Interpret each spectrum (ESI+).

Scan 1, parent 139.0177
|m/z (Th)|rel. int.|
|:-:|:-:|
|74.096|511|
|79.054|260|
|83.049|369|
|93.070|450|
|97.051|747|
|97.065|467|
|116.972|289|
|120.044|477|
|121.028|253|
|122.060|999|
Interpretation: No confident formula. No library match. tR 19 s.

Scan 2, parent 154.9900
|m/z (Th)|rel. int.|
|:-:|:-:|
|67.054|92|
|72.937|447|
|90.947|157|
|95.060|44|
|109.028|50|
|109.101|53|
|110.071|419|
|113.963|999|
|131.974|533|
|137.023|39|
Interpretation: Likely inorganic or metal-containing ion. tR 14 s.

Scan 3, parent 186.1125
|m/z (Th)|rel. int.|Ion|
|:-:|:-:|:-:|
|57.070|820|C4H9+ (C5H7NO3 lost)|
|81.070|541|C6H9+ (C3H7NO3 lost)|
|85.028|458|C4H5O2+ (C5H11NO lost)|
|102.055|728|C4H8NO2+ (C5H8O lost)|
|102.091|739|C5H12NO+ (C4H4O2 lost)|
|116.070|275|C5H10NO2+ (C4H6O lost)|
|121.101|500||
|128.950|908||
|146.961|999||
|167.106|295||
Interpretation: Ion C9H16NO3+, likely [M+H]+ of C9H15NO3; structure open. tR 18 s.
Structure candidates for C9H15NO3 [M+H]+, most likely first: CC(=O)CC(=O)NC(=O)CC(C)C (in silico) (7%); 2-methyl-N-(3-oxobutanoyl)butanamide, CCC(C)C(=O)NC(=O)CC(C)=O (6%); N-(3-oxobutanoyl)pentanamide, CCCCC(=O)NC(=O)CC(C)=O (4%); not listed (83%)

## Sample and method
Organism or sample type: Alternaria
Mass spectrometer: Q Exactive
Study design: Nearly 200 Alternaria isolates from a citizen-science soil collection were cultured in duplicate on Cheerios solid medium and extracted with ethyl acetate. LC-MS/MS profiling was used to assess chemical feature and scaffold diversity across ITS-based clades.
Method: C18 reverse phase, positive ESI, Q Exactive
Material: fungal culture extract
Extract: ethyl acetate
Time: 3 weeks
Study: Chemical and Genetic Fungal Diversity
Accession: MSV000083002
